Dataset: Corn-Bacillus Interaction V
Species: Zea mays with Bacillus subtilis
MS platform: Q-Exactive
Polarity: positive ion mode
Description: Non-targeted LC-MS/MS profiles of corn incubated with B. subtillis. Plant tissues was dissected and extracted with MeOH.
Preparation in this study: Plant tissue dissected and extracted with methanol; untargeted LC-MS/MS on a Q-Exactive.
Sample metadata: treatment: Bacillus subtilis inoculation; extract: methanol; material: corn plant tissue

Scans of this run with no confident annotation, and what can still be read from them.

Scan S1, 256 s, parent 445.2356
[79.055, 13] [C6H7+] [81.071, 19] [C6H9+] [93.070, 25] [C7H9+] [95.087, 16] [105.071, 12] [107.087, 19] [113.000, 41] [CH6O4P+] [119.086, 25] [C9H11+] [121.102, 17] [131.087, 13] [133.065, 32] [C9H9O+] [133.102, 11] [C10H13+] [135.117, 22] [C10H15+] [145.102, 7] [147.119, 18] [149.134, 13] [159.119, 13] [161.133, 24] [C12H17+] [175.151, 20] [187.038, 10] [C11H7O3+] [217.199, 7] [241.195, 48] [C18H25+] [242.201, 7] [259.205, 41] [C18H27O+] [260.212, 7] [333.242, 100] [C21H33O3+] [334.246, 30] [347.223, 12] [C21H31O4+ (loss of CH7O3P)]
Ion C22H38O7P+, likely [M+H]+ of C22H37O7P; structure open.
Possible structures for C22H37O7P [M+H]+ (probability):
  CCC=CCC=CCC=CCC=CCCCCC(=O)OCC(O)COP(=O)(O)OC (in silico) 0.08
  CCC=CCC=CCC=CCC=CCCCCC(=O)OC(CO)COP(=O)(O)OC (in silico) 0.03
  not listed 0.89

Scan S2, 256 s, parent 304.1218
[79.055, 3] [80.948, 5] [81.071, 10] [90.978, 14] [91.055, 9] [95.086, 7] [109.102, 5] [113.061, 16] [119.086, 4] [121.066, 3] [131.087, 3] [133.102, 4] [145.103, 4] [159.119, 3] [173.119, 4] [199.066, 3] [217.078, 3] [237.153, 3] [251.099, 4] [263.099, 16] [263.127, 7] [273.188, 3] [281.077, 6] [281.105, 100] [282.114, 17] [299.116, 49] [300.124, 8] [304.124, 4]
Small ions: 95.086 C7H11+, 81.071 C6H9+.

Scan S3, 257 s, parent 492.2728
[79.055, 9] [C6H7+] [81.071, 24] [C6H9+] [90.977, 9] [93.071, 24] [C7H9+] [95.050, 7] [C6H7O+] [95.086, 14] [C7H11+] [99.081, 11] [C6H11O+] [105.071, 14] [C8H9+] [107.087, 26] [119.086, 11] [C9H11+] [121.102, 9] [133.102, 12] [135.119, 31] [149.097, 11] [163.113, 8] [179.143, 63] [C12H19O+] [220.936, 9] [269.116, 8] [275.200, 7] [C18H27O2+] [277.220, 35] [278.222, 10] [287.060, 27] [288.925, 12] [318.831, 7] [349.244, 10] [351.253, 100] [C21H35O4+] [352.262, 28] [C17H39NO4P+] [381.268, 13]
Best ion formula, uncertain: C23H43NO8P+. Likely class: Glycerophospholipids.

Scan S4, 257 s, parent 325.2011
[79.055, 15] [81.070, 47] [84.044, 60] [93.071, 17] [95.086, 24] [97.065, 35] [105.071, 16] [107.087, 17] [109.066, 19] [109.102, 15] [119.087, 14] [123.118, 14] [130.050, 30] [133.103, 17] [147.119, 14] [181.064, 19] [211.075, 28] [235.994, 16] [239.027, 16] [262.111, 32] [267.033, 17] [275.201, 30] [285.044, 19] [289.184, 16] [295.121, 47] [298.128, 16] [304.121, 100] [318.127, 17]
Composition C18H29O5+; not identified further. A better scan would help confirm this. Much of the strong signal is not assigned to this ion.

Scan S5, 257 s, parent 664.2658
[81.071, 7] [C6H9+] [109.908, 7] [113.867, 7] [136.149, 6] [162.023, 9] [194.048, 7] [273.187, 7] [278.150, 6] [C14H20N3O3+] [303.197, 10] [335.170, 9] [378.216, 14] [382.168, 7] [414.194, 29] [C26H26N2O3+•] [427.728, 7] [517.214, 100] [C33H29N2O4+] [518.227, 37] [C29H32N3O6+] [519.212, 42] [C29H31N2O7+] [589.245, 9] [621.942, 7]
Best ion formula, uncertain: C38H38N3O8+.

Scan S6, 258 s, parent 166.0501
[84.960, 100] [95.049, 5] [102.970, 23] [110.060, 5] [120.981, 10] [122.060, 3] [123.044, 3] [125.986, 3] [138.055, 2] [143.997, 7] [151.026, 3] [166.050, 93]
Probably not a sample metabolite as such: calcium adduct ion, CaC2H12N3O3+.

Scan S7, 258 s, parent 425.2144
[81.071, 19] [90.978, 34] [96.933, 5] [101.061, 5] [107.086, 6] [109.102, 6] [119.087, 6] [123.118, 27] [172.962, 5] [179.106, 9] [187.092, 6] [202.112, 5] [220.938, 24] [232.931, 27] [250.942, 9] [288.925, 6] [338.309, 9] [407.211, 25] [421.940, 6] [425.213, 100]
Small ions: 109.102 C8H13+, 107.086 C8H11+, 81.071 C6H9+.

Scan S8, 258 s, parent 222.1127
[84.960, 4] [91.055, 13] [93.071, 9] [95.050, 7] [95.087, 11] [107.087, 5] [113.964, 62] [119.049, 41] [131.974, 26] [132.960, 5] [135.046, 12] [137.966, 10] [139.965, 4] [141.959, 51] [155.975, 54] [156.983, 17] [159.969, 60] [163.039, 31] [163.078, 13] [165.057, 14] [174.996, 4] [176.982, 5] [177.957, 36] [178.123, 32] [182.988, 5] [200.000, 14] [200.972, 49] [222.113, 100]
Best ion formula, uncertain: C12H16NO3+. A better scan would help confirm this. Much of the strong signal is not assigned to this ion.

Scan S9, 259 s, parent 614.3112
[81.070, 8] [C6H9+] [95.085, 5] [C7H11+] [107.086, 4] [109.065, 4] [114.037, 5] [C5H8NS+] [133.101, 4] [147.117, 4] [C11H15+] [168.084, 15] [C9H14NS+] [173.133, 4] [216.057, 5] [231.043, 10] [255.079, 4] [264.141, 6] [C15H22NOS+] [269.095, 3] [270.103, 16] [C18H12N3+] [271.109, 6] [C15H15N2O3+] [275.200, 9] [C18H27O2+] [296.167, 47] [C16H26NO2S+] [297.171, 10] [364.230, 6] [C21H34NO2S+] [382.241, 8] [C21H36NO3S+] [398.187, 33] [C19H30N2O5S+•] [399.192, 15] [467.257, 100] [C24H39N2O5S+] [468.260, 34] [469.258, 7] [539.278, 12] [C27H43N2O7S+ (loss of C2H5NO2)] [540.282, 5]
Ion C29H48N3O9S+, likely [M+H]+ of C29H47N3O9S; structure open. Likely class: Carboxylic acids and derivatives. Another ion of the same compound would help confirm this.

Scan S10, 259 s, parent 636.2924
[152.033, 2] [167.044, 3] [177.066, 5] [C9H9N2O2+] [191.044, 2] [203.046, 6] [217.062, 2] [221.054, 10] [C8H10N2NaO4+] [251.067, 5] [278.074, 26] [296.089, 6] [303.052, 2] [361.188, 8] [363.196, 31] [364.199, 9] [388.234, 5] [489.246, 6] [507.250, 94] [C24H40N2NaO6S+] [508.254, 33] [509.252, 9] [543.259, 5] [591.273, 12] [C28H44N2NaO8S+ (loss of CH3NO)] [618.285, 10] [C29H45N3NaO8S+ (loss of H2O)] [619.276, 8] [636.292, 100] [C29H47N3NaO9S+ (precursor)]
Ion C29H47N3NaO9S+, likely [M+Na]+ of C29H47N3O9S; structure open. Likely class: Carboxylic acids and derivatives.

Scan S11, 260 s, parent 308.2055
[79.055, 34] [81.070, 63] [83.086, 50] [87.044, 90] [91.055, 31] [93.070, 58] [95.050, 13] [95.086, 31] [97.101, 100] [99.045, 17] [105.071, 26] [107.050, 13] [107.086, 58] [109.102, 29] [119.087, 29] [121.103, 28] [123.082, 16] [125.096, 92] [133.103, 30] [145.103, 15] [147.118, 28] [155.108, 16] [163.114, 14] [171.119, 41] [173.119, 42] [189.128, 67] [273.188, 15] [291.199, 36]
Formula candidates: C14H30NO6+ (71% of fragment height). Small ions: 125.096 C8H13O+, 109.102 C8H13+, 107.086 C8H11+, 105.071 C8H9+, 99.045 C5H7O2+, 97.101 C7H13+, 95.086 C7H11+, 95.050 C6H7O+, 93.070 C7H9+, 91.055 C7H7+, 87.044 C4H7O2+, 83.086 C6H11+, 81.070 C6H9+.

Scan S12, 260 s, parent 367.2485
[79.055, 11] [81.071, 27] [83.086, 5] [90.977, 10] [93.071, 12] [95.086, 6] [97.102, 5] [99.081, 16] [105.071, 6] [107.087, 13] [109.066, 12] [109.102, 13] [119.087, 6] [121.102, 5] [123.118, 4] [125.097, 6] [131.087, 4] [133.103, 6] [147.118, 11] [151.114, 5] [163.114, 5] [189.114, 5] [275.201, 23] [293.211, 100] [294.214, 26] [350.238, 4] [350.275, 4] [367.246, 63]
Formula candidates: C21H35O5+ (32% of fragment height). Small ions: 105.071 C8H9+, 95.086 C7H11+, 79.055 C6H7+.

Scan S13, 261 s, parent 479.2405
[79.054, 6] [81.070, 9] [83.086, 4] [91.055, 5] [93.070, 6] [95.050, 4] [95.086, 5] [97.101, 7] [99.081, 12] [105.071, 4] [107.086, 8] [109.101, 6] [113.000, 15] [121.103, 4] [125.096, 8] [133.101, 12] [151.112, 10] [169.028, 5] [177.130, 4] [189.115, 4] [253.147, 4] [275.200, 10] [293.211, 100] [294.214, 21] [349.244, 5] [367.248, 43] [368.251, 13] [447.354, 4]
Small ions: 151.112 C10H15O+, 133.101 C10H13+, 125.096 C8H13O+, 109.101 C8H13+, 107.086 C8H11+, 99.081 C6H11O+, 97.101 C7H13+, 95.086 C7H11+, 93.070 C7H9+, 91.055 C7H7+, 81.070 C6H9+, 79.054 C6H7+.

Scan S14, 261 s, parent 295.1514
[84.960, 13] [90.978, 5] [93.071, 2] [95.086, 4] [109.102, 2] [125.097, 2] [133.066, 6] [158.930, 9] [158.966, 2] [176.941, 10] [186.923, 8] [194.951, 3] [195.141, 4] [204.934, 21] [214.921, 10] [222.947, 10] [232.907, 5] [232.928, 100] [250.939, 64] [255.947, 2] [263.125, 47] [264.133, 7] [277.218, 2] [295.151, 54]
Ion C14H24NaO5+, likely [M+Na]+ of C14H24O5; structure open. Much of the strong signal is not assigned to this ion.

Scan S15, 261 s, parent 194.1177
[81.070, 1] [93.070, 1] [95.049, 3] [C6H7O+ (loss of C5H9NO)] [107.049, 4] [C7H7O+ (loss of C4H9NO)] [109.959, 1] [110.060, 3] [C6H8NO+ (loss of C5H8O)] [113.964, 11] [122.060, 3] [C7H8NO+ (loss of C4H8O)] [123.044, 2] [131.974, 5] [135.044, 53] [C8H7O2+ (loss of C3H9N)] [136.048, 6] [139.062, 2] [140.071, 3] [C7H10NO2+ (loss of C4H6)] [149.961, 1] [150.055, 32] [C8H8NO2+ (loss of C3H8)] [166.050, 3] [178.050, 45] [194.118, 100] [C11H16NO2+ (precursor)]
Ion C11H16NO2+, likely [M+H]+ of C11H15NO2; structure open.

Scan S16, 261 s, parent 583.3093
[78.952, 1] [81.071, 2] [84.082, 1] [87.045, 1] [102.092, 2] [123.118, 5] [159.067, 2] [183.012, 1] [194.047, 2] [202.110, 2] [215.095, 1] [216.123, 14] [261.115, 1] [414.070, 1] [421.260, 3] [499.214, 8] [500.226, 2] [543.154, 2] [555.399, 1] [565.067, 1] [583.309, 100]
Composition C28H48NaO11+; not identified further. Another ion of the same compound would help confirm this.

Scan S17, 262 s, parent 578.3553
[81.034, 5] [C5H5O+] [81.071, 18] [C6H9+] [83.086, 5] [C6H11+] [93.071, 7] [C7H9+] [95.086, 6] [C7H11+] [107.086, 8] [C8H11+] [109.066, 11] [109.102, 7] [C8H13+] [119.087, 6] [121.102, 5] [C9H13+] [123.118, 8] [133.102, 8] [C10H13+] [141.085, 6] [145.102, 5] [C11H13+] [147.045, 6] [147.118, 9] [163.113, 6] [C11H15O+] [267.140, 7] [275.201, 49] [C18H27O2+] [276.207, 8] [293.216, 6] [349.237, 100] [350.246, 24] [C21H34O4+•] [355.161, 25] [C14H27O10+] [367.254, 20] [381.264, 46] [C22H37O5+] [382.273, 8] [C25H36NO2+] [440.244, 6]
Ion C28H52NO11+, likely [M+NH4]+ of C28H48O11; structure open.

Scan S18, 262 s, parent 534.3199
[86.097, 16] [C5H12N+] [104.107, 50] [C5H14NO+] [125.001, 7] [184.073, 92] [C5H15NO4P+] [185.079, 3] [287.025, 5] [287.054, 100] [288.058, 15] [516.314, 3]
Composition C26H49NO8P+; not identified further. Likely class: Glycerophospholipids. A better scan would help confirm this.

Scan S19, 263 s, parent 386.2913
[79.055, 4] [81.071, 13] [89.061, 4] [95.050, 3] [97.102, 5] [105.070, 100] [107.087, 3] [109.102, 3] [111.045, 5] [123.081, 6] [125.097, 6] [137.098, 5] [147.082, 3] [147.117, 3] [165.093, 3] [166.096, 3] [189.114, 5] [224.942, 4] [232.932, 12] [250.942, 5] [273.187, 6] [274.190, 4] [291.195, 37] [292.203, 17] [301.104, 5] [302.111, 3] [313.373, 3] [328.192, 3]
Formula candidates: C21H40NO5+ (50% of fragment height). Under C21H40NO5+: main product ions: 291.195 C18H27O3+, 123.081 C8H11O+, 111.045 C6H7O2+, 105.070 C8H9+, 81.071 C6H9+.
